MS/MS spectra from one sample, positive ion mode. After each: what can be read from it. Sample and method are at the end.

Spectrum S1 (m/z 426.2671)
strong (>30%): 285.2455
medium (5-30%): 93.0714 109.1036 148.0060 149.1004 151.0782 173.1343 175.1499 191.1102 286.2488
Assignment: Small ions: 173.1343 C13H17+, 93.0714 C7H9+. No formula scored well. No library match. RT 350 s.

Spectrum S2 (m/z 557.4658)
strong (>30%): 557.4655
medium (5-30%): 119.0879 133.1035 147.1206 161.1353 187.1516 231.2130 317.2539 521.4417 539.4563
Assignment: Neutral losses: H2O to 539.4563. No formula scored well. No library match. RT 395 s.

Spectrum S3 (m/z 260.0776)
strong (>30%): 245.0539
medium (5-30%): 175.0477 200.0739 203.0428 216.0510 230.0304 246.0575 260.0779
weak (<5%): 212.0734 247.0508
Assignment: Ranked ion formulas (unconfirmed): C10H14NO7+, score 0.65. The first would be C10H13NO7 as [M+H]+. Assuming C10H14NO7+: assigned ions: 230.0304 C8H8NO7+, 216.0510 C8H10NO6+. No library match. RT 358 s.

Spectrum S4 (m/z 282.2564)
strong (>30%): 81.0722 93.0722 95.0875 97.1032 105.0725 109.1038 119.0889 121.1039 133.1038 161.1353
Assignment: No formula scored well. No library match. RT 407 s.

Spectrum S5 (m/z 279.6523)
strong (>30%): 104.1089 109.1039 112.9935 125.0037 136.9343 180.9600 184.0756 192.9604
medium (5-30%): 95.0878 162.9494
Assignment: No formula scored well. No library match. RT 385 s.

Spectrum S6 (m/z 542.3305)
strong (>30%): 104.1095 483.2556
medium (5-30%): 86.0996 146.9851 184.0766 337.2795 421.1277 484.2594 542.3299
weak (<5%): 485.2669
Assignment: Tentatively the lipid LPC 20:5 (C28H48NO7P, [M+H]+). This scan alone may not settle the call. Estimated probability 0.69. RT 386 s.
Peaks: m/z 146.9851 C4H4O4P+; m/z 184.0766 C12H10NO+; m/z 337.2795 C24H35N+•; m/z 483.2556 C25H40O7P+ loss of C3H9N; m/z 485.2669 C25H42O7P+ loss of C3H7N; m/z 542.3299 precursor

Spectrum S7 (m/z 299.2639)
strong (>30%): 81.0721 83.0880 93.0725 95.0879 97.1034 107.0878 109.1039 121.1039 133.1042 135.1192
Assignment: No formula scored well. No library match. RT 403 s.

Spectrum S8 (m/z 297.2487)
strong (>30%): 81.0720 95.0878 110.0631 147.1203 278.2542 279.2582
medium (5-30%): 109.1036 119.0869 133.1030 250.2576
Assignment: No formula scored well. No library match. RT 417 s.

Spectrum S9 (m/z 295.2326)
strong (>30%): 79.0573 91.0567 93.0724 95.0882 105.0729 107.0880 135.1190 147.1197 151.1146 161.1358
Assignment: No formula scored well. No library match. RT 405 s.

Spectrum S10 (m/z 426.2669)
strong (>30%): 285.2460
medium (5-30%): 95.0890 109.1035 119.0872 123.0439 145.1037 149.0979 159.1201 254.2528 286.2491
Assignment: Tentative composition C26H36NO4+. RT 358 s.

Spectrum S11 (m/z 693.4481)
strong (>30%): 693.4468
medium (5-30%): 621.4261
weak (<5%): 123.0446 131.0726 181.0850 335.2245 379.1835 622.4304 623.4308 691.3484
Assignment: [M+Na]+ of C33H66O13; a weak lead is CCCCCCCCCCOCCOCCOCCOCCOCCOCCOCCOCCOCCOCCOCCC(=O)O or something close to it. Estimated probability 0.69. RT 360 s.
Peaks: m/z 123.0446 C7H7O2+; m/z 181.0850 C8H14NaO3+; m/z 335.2245 C20H31O4+; m/z 693.4468 precursor

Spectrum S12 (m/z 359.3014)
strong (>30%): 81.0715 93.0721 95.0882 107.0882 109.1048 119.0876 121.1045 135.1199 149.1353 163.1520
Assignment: No formula scored well. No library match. RT 414 s.

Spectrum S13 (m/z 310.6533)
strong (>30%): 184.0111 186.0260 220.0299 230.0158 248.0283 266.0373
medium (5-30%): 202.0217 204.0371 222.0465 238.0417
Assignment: No formula scored well. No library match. RT 373 s.

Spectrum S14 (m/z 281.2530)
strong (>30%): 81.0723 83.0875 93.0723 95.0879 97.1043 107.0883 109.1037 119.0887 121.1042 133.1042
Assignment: No formula scored well. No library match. RT 403 s.

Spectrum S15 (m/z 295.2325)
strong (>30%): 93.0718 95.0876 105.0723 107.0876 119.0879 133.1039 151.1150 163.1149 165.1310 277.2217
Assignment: Neutral losses: H2O to 277.2217. No formula scored well. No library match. RT 407 s.

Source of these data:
Source: Mus musculus
MS platform: maXis
Study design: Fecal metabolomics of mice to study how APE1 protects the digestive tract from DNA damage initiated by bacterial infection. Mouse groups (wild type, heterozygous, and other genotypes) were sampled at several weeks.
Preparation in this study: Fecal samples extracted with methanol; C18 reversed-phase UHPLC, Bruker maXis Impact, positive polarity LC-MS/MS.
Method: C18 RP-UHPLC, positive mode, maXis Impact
Extract: methanol
Material: feces
Data set: SEED Mouse Fecal
